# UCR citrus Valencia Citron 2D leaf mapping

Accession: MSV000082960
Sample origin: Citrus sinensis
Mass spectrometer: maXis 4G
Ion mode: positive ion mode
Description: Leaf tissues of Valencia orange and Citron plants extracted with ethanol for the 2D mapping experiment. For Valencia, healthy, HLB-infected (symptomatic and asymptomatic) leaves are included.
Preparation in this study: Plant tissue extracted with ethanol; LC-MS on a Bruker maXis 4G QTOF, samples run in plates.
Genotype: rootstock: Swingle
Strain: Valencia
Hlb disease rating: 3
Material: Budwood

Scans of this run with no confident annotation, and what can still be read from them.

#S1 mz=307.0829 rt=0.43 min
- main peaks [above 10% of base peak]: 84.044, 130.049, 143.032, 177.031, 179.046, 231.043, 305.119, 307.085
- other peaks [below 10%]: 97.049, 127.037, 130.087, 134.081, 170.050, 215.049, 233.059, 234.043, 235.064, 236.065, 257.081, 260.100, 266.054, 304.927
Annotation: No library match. No formula scored well. Fragments with one fitting formula: 130.087 C6H12NO2+.

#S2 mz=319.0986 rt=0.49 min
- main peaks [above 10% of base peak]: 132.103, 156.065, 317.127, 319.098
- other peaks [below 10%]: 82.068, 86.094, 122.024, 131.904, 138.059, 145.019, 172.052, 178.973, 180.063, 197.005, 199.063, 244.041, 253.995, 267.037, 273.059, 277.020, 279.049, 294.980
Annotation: Best ion formula, uncertain: C11H20NaO9+. Another ion of the same compound would help confirm this.

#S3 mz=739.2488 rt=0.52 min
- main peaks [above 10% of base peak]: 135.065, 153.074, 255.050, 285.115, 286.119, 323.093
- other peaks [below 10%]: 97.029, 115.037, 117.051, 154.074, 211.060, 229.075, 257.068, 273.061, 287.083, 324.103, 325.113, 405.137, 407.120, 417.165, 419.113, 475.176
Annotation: Likely formula C27H46O23 ([M+H]+, ion C27H47O23+). Class: Organooxygen compounds. This scan alone may not settle the call. Confidence 0.88.
Ranked candidates for C27H46O23 [M+H]+: COC1C(C(=O)O)OC(OC2C(OC3COC(OC(CO)C(O)C(O)CO)C(O)C3O)OCC(OC3OCC(O)C(O)C3O)C2O)C(O)C1O, p=8%; COC1C(C(=O)O)OC(OC2C(OC3COC(OC4COC(OC(CO)C(O)C(O)CO)C(O)C4O)C(O)C3O)OCC(O)C2O)C(O)C1O (in silico), p=5%; other, p=87%

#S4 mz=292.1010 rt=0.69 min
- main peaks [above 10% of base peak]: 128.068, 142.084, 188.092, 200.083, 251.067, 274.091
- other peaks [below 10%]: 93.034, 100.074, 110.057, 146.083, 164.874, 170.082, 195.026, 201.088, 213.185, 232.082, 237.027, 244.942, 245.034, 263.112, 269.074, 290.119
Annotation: Likely formula C11H17NO8 ([M+H]+, ion C11H18NO8+). This scan alone may not settle the call. Confidence 0.82.
Ranked candidates: 5-N-Acetyl-2-deoxy-2,3-didehydro-neuraminic acid, CC(=O)NC1C(O)C=C(C(=O)O)OC1C(O)C(O)CO as [M+H]+, p=38%; N-acetylneuraminate, CC(=O)NC1C(O)CC(O)(C(=O)O)OC1C(O)C(O)CO as [M+H-H2O]+, p=11%; N-acetyl-2,7-anhydro-alpha-neuraminic acid, CC(=O)NC1C(O)CC2(C(=O)O)OC(C(O)CO)C1O2 as [M+H]+, p=6%; other, p=45%

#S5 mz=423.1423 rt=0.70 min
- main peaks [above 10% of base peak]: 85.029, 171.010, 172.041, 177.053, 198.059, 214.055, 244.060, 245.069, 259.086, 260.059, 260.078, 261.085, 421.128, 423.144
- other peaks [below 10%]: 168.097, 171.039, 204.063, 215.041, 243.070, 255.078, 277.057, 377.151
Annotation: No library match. Formula candidates: C16H27N2O9S+ (100% of fragment height). Fragments with one fitting formula: 171.039 C6H7N2O4+, 85.029 C4H5O2+.

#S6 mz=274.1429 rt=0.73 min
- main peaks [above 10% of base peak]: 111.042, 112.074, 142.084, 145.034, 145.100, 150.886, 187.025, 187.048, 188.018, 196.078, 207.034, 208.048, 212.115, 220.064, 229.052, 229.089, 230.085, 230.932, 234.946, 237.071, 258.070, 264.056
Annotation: Best ion formula, uncertain: C16H20NO3+. This scan alone may not settle the call. Some main peaks are unassigned, so the spectrum may be mixed.

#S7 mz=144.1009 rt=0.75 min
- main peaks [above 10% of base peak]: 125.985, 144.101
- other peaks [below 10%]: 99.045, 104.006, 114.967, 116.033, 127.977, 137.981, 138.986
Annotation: Best ion formula, uncertain: C7H14NO2+. This scan alone may not settle the call.

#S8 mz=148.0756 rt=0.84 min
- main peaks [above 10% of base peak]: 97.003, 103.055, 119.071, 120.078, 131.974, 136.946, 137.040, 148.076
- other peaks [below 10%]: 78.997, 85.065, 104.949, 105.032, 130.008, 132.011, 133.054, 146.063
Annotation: Best ion formula, uncertain: C9H10NO+. Possibly formed in the source.

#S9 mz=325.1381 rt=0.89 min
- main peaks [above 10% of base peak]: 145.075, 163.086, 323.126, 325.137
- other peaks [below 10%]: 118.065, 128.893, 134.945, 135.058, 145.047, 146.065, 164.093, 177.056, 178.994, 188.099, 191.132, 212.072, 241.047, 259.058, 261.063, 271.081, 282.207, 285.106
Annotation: Ion formula C15H21N2O6+; adduct and structure open. This scan alone may not settle the call.

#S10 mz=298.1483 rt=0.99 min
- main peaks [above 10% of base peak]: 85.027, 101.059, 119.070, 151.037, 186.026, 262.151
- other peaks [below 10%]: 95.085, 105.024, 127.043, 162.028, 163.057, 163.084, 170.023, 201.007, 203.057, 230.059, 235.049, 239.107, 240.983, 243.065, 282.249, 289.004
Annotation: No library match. Formula candidates: C11H24NO8+ (42% of fragment height). Fragments with one fitting formula: 119.070 C5H11O3+, 95.085 C7H11+.

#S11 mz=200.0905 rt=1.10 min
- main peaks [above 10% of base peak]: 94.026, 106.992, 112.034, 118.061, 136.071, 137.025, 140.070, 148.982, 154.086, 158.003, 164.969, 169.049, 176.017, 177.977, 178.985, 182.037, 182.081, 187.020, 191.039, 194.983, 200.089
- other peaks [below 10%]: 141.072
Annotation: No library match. No formula scored well. Precursor loses H2O to 182.081, CH5N to 169.049, CH2O2 to 154.086, C2H4O2 to 140.070.

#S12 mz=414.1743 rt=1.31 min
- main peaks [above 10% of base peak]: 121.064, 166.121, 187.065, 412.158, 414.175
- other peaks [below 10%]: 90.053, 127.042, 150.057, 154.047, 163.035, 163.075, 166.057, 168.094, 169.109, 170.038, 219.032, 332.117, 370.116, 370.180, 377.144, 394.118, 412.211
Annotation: Best ion formula, uncertain: C19H28NO9+. Another ion of the same compound would help confirm this.

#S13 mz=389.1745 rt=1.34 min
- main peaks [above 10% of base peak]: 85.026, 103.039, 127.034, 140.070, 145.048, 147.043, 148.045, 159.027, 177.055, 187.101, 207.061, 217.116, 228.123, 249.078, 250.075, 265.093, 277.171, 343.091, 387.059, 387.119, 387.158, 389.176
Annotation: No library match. No formula scored well. Fragments with one fitting formula: 103.039 C4H7O3+.

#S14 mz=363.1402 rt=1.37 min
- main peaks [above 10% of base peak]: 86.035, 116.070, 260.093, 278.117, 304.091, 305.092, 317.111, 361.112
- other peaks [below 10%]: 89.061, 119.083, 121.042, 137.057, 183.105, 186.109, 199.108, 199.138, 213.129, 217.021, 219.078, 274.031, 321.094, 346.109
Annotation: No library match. No formula scored well. Fragments with one fitting formula: 116.070 C5H10NO2+, 89.061 C4H9O2+.

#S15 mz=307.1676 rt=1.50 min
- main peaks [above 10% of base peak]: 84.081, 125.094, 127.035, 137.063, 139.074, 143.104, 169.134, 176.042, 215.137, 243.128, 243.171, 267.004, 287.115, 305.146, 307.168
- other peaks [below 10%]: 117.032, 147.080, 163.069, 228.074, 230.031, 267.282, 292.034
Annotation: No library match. No formula scored well. Fragments with one fitting formula: 84.081 C5H10N+. Commonly read as 84.081 (lysine or pipecolate immonium), though other structures fit.

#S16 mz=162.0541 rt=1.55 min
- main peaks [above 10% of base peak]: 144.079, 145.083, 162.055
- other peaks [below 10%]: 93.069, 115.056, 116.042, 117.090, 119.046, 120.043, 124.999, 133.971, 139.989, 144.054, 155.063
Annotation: Ion formula C9H8NO2+; adduct and structure open. This scan alone may not settle the call.

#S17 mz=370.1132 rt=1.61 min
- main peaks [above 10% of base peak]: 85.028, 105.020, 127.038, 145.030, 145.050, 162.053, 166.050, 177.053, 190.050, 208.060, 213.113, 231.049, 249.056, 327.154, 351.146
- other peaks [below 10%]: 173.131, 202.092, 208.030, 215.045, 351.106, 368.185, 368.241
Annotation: Best ion formula, uncertain: C16H20NO9+. Confidence 0.63.

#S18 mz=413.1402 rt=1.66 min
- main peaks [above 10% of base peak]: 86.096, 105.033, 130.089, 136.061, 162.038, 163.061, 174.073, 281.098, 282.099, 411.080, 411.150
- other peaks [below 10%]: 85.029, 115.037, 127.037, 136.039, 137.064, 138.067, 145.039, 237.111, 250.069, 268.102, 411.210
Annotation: Tentatively N6-Threonylcarbamoyladenosine, CC(O)C(NC(=O)Nc1ncnc2c1ncn2C1OC(CO)C(O)C1O)C(=O)O (C15H20N6O8, [M+H]+). Class: Purine nucleosides. Confidence 0.52.
Ranked candidates for C15H20N6O8 [M+H]+: N6-Threonylcarbamoyladenosine, CC(O)C(NC(=O)Nc1ncnc2c1ncn2C1OC(CO)C(O)C1O)C(=O)O, p=52%; CC(O)C(NC(=O)Nc1ncnc2c1ncn2C1(O)COC(CO)C1O)C(=O)O, p=3%; other, p=45%

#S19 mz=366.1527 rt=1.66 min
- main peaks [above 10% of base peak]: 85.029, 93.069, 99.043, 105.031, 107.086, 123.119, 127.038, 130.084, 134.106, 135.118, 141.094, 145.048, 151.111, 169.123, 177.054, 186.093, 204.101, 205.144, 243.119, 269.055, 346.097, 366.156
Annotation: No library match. No formula scored well. Precursor loses C6H10O5 to 204.101. Fragments with one fitting formula: 135.118 C10H15+, 107.086 C8H11+, 85.029 C4H5O2+.

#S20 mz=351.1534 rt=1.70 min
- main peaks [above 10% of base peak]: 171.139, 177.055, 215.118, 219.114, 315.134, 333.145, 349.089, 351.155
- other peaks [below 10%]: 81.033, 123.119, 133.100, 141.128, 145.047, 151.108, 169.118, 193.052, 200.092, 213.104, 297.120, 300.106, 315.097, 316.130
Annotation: Best ion formula, uncertain: C17H23N2O6+. This spectrum alone may not be enough to confirm it. Confidence 0.57.

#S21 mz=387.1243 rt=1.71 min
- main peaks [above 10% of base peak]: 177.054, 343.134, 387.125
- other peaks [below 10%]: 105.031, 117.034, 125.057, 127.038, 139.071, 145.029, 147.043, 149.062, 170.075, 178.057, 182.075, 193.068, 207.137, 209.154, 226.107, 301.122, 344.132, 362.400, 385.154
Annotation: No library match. No formula scored well. Precursor loses CO2 to 343.134, C3H2O3 to 301.122.

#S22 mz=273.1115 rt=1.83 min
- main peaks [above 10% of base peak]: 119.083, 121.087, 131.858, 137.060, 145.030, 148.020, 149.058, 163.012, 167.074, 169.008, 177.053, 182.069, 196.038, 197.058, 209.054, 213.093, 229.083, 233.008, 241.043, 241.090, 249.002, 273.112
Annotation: Best ion formula, uncertain: C16H17O4+. Some main peaks are unassigned, so the spectrum may be mixed.
